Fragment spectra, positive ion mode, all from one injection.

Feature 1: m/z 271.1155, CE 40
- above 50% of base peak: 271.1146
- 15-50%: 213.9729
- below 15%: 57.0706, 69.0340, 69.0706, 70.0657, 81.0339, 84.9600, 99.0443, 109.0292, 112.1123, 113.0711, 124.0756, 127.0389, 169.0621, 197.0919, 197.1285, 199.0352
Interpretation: By mass alone: 113.0711 C5H9N2O+, 112.1123 C7H14N+, 99.0443 C5H7O2+, 81.0339 C5H5O+, 70.0657 C4H8N+, 69.0706 C5H9+, 69.0340 C4H5O+, 57.0706 C4H9+. The spectrum may be mixed. RT 4.9 min.

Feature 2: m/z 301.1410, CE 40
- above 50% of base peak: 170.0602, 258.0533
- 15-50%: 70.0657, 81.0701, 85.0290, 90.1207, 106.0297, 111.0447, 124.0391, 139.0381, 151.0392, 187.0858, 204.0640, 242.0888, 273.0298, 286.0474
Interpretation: By mass alone: 111.0447 C6H7O2+, 85.0290 C4H5O2+, 81.0701 C6H9+, 70.0657 C4H8N+. The spectrum may be mixed. RT 5.0 min.

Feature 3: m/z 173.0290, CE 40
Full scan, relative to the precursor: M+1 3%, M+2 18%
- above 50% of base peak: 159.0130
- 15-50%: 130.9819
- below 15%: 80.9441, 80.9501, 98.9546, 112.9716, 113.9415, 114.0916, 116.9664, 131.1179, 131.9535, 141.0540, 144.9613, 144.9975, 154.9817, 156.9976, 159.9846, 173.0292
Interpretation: Reads as magnesium adduct ion (MgC4H6N4ONa+). (p = 0.83). RT 4.9 min.

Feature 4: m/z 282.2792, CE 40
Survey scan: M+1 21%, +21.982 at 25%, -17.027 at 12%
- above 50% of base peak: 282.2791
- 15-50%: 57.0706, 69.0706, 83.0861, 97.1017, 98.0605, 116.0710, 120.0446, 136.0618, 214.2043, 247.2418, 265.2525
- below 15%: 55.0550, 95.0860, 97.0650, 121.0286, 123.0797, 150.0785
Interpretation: The ion is C18H36NO+. (p = 0.94). RT 5.0 min.
Peak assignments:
  55.0550 C4H7+
  57.0706 C4H9+
  69.0706 C5H9+
  83.0861 C6H11+
  95.0860 C7H11+
  97.0650 C6H9O+
  97.1017 C7H13+
  98.0605 C5H8NO+
  247.2418 C18H31+
  265.2525 C18H33O+
  282.2791 precursor

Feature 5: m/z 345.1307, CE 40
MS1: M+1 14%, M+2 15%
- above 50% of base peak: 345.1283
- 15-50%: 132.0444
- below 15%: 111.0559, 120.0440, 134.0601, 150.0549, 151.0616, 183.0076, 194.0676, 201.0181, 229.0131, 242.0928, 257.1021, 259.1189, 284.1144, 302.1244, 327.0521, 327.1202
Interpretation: Candidate ion formulas, none certain: C15H17N6O4+ (score 0.45, explains 87%); C14H21N2O8+ (score 0.11, explains 72%). Neutral losses: H2O to 327.1202. By mass alone: 111.0559 C5H7N2O+. RT 4.9 min.

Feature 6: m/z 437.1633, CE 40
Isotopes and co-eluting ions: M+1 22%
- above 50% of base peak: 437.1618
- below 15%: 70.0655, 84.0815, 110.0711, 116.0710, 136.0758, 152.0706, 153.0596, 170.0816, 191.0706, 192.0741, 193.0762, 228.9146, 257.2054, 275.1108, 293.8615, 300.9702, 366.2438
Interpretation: Neutral losses: C6H10O5 to 275.1108. By mass alone: 116.0710 C5H10NO2+, 110.0711 C5H8N3+, 84.0815 C5H10N+, 70.0655 C4H8N+. RT 5.0 min.

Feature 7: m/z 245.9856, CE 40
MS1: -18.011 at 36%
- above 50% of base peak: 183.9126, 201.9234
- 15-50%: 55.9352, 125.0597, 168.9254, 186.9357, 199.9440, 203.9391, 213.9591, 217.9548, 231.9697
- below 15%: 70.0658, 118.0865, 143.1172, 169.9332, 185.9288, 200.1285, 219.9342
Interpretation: Likely inorganic or metal-containing ion. (p = 0.80). RT 4.9 min.

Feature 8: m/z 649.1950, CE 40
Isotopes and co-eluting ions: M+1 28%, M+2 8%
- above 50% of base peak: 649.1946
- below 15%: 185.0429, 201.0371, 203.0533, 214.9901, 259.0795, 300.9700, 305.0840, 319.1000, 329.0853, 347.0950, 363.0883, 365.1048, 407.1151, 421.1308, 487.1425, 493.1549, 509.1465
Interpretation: [M+Na]+ of C25H38O18; a weak lead is COc1cc(OC2OC(COC3OC(COC4OC(CO)C(O)C(O)C4O)C(O)C(O)C3O)C(O)C(O)C2O)ccc1O or something close to it. (p = 0.52). RT 4.9 min.
Peak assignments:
  185.0429 C6H10NaO5+
  201.0371 C6H10NaO6+
  203.0533 C6H12NaO6+
  259.0795 C9H16NaO7+
  305.0840 C10H18NaO9+
  319.1000 C11H20NaO9+
  329.0853 C12H18NaO9+
  347.0950 C12H20NaO10+
  365.1048 C12H22NaO11+
  407.1151 C14H24NaO12+
  421.1308 C15H26NaO12+
  487.1425 C19H28NaO13+
  509.1465 C18H30NaO15+
  649.1946 precursor

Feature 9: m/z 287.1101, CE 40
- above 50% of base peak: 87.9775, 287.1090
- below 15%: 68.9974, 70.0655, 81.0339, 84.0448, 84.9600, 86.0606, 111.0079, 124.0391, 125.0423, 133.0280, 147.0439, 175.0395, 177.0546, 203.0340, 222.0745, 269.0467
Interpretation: Candidate ion formulas, none certain: C11H20NaO7+ (score 0.10, explains 53%). By mass alone: 86.0606 C4H8NO+, 84.0448 C4H6NO+, 81.0339 C5H5O+, 70.0655 C4H8N+. The spectrum may be mixed. RT 5.0 min.

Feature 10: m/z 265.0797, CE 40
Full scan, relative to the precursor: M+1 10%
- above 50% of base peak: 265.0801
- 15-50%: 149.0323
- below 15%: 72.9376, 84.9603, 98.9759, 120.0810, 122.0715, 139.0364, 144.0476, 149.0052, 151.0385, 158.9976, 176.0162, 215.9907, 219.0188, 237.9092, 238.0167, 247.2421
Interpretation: Tentatively Thymidine, Cc1cn(C2CC(O)C(CO)O2)c(=O)[nH]c1=O (C10H14N2O5, [M+Na]+). Likely class: Pyrimidine nucleosides. (p = 0.51). RT 5.0 min.
Structure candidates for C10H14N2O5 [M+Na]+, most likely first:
  Thymidine, Cc1cn(C2CC(O)C(CO)O2)c(=O)[nH]c1=O (0.51)
  Cc1cn(C2OCC(O)C2CO)c(=O)nc1O (0.04)
  none of these (0.45)
Peak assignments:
  120.0810 C8H10N+
  139.0364 C5H8NaO3+
  149.0323 C5H6N2NaO2+
  265.0801 precursor

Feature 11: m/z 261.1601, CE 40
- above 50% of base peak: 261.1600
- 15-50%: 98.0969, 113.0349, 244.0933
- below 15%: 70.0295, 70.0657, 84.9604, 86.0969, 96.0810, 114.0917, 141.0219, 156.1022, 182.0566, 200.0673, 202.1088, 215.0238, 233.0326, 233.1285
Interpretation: Ion formula probably C15H21N2O2+. (p = 0.63) The spectrum may be mixed. RT 4.9 min.
Peak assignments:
  70.0295 C3H4NO+
  70.0657 C4H8N+
  86.0969 C5H12N+
  96.0810 C6H10N+
  98.0969 C6H12N+
  113.0349 C4H5N2O2+
  114.0917 C6H12NO+
  156.1022 C8H14NO2+
  233.1285 C13H17N2O2+
  261.1600 precursor

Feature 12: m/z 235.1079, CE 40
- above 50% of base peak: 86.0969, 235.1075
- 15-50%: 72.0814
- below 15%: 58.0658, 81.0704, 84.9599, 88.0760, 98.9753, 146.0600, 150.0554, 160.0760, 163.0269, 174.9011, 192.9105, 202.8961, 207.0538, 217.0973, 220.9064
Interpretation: The ion is C12H15N2O3+. This scan alone may not settle the call. The spectrum may be mixed. RT 4.9 min.

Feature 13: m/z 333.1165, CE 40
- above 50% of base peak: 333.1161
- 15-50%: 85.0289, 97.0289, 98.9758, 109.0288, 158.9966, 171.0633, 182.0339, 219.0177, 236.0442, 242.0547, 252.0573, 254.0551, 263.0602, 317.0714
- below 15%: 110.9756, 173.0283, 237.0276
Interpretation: The ion is C12H22NaO9+. This scan alone may not settle the call. The spectrum may be mixed. RT 4.9 min.

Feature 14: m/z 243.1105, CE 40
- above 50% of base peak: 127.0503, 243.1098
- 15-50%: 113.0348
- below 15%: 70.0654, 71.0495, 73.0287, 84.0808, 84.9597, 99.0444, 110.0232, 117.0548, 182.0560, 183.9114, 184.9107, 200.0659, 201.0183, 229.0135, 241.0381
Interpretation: Ion C12H16N2NaO2+, likely [M+Na]+ of C12H16N2O2; structure open. Another ion of the same compound would help confirm this. (p = 0.76) The spectrum may be mixed. RT 4.9 min.
Peak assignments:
  70.0654 C4H8N+
  99.0444 C5H7O2+
  110.0232 C5H4NO2+
  113.0348 C4H5N2O2+
  127.0503 C5H7N2O2+
  243.1098 precursor

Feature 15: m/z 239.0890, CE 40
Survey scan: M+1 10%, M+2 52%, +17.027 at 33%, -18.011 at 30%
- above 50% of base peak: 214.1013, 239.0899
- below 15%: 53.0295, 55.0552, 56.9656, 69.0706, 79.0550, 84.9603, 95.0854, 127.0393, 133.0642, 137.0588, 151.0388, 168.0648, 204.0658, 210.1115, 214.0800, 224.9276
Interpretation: By mass alone: 127.0393 C6H7O3+, 95.0854 C7H11+, 79.0550 C6H7+, 69.0706 C5H9+, 55.0552 C4H7+. RT 4.9 min.

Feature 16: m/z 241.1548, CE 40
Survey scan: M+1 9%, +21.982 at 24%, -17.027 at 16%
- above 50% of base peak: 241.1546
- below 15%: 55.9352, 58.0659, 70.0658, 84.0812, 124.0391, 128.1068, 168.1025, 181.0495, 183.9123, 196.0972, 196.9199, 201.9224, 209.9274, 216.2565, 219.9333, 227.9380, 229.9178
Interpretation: Ion formula probably C12H21N2O3+. RT 4.9 min.

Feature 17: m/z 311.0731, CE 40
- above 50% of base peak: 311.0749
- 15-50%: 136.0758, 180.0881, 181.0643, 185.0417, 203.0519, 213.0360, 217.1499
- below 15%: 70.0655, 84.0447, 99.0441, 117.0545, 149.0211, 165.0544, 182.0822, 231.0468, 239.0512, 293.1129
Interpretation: Neutral losses: C6H10O5 to 149.0211. By mass alone: 117.0545 C5H9O3+, 84.0447 C4H6NO+, 70.0655 C4H8N+. The spectrum may be mixed. RT 4.9 min.

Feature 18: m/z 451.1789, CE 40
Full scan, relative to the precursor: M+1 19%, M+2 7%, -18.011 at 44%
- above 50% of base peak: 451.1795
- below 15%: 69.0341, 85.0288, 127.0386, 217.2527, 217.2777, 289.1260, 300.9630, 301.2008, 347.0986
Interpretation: Neutral losses: C6H10O5 to 289.1260. By mass alone: 85.0288 C4H5O2+, 69.0341 C4H5O+. RT 4.9 min.

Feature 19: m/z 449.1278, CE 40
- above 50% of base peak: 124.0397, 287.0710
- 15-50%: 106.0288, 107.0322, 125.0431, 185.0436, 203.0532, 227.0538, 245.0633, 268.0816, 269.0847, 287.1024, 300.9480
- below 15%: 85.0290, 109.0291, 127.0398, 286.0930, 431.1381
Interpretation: By mass alone: 127.0398 C6H7O3+, 124.0397 C6H6NO2+, 109.0291 C6H5O2+, 85.0290 C4H5O2+. The spectrum may be mixed. RT 4.9 min.

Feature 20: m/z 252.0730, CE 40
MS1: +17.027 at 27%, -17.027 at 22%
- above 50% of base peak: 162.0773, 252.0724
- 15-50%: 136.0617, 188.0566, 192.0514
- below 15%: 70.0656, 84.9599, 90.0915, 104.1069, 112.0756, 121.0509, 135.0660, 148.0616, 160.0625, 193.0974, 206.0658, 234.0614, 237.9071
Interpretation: Tentatively 2-(9H-purin-6-ylamino)butanedioic acid, O=C(O)CC(Nc1ncnc2[nH]cnc12)C(=O)O (C9H9N5O4, [M+H]+). Likely class: Carboxylic acids and derivatives. (p = 0.69). RT 5.0 min.
Structure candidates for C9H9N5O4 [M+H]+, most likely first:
  2-(9H-purin-6-ylamino)butanedioic acid, O=C(O)CC(Nc1ncnc2[nH]cnc12)C(=O)O (0.69)
  none of these (0.31)
Peak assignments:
  112.0756 C6H10NO+
  121.0509 C5H5N4+
  135.0660 C6H7N4+
  160.0625 C7H6N5+
  162.0773 C7H8N5+
  188.0566 C8H6N5O+
  192.0514 C7H6N5O2+
  252.0724 precursor

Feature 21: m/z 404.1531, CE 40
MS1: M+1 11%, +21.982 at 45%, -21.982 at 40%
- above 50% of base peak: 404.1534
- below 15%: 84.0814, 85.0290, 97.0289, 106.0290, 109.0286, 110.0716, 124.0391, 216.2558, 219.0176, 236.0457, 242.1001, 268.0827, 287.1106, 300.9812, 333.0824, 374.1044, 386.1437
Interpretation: Ion formula probably C15H27NNaO10+. (p = 0.57). RT 5.0 min.
Structure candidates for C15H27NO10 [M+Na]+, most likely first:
  CC(=O)NC1C(C)OC(CO)C(OC2OC(CO)C(O)C(O)C2O)C1O (0.14)
  CC(=O)NC1C(C)OC(CO)C(O)C1OC1OC(CO)C(O)C(O)C1O (0.06)
  COC1C(O)OC(OC2C(O)C(CO)OC(C)C2NC(C)=O)C(O)C1O (0.06)
  none of these (0.74)
Peak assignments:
  84.0814 C5H10N+
  85.0290 C4H5O2+
  97.0289 C5H5O2+
  106.0290 C6H4NO+
  109.0286 C6H5O2+
  124.0391 C6H6NO2+
  242.1001 C9H17NNaO5+
  268.0827 C12H14NO6+
  287.1106 C11H20NaO7+
  386.1437 C15H25NNaO9+
  404.1534 precursor

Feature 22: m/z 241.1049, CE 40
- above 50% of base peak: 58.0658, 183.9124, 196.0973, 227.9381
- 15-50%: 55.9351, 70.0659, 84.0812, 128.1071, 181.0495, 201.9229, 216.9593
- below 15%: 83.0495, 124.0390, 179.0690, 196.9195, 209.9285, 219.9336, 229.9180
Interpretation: By mass alone: 84.0812 C5H10N+, 83.0495 C5H7O+, 70.0659 C4H8N+, 58.0658 C3H8N+. The spectrum may be mixed. RT 4.9 min.

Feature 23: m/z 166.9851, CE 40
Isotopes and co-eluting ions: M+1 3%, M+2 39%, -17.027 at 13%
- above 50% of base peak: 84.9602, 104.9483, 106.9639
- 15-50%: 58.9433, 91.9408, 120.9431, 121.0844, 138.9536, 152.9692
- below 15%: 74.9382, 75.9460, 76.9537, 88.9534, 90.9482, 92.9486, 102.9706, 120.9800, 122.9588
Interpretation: Likely inorganic or metal-containing ion. (p = 0.80). RT 4.9 min.

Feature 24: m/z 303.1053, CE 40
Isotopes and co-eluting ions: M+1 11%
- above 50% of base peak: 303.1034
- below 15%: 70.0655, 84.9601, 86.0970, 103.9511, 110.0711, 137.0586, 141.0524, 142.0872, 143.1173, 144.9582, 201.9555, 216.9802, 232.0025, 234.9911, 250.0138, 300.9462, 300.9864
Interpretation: Neutral losses: C6H10O5 to 141.0524. By mass alone: 110.0711 C5H8N3+, 86.0970 C5H12N+, 70.0655 C4H8N+. RT 4.9 min.

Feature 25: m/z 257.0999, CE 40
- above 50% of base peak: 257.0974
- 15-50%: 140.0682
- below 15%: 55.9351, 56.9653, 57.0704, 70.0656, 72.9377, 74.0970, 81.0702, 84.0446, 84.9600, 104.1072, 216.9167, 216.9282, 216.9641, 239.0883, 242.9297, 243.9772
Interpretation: By mass alone: 104.1072 C5H14NO+, 84.0446 C4H6NO+, 81.0702 C6H9+, 74.0970 C4H12N+, 70.0656 C4H8N+, 57.0704 C4H9+. The spectrum may be mixed. RT 4.9 min.

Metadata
Organism: Triticum aestivum
Mass spectrometer: Thermo Q Exactive HF-X Orbitrap
Sample metadata: extract: 80% methanol; method: positive polarity, C18; strain: Zhengmai 7698; material: grain; chromatography: Reversed phase; Thermo Hypersil GOLD C18 (100 x 2.1mm, 1.9um); sample source: wheat grains
Dataset: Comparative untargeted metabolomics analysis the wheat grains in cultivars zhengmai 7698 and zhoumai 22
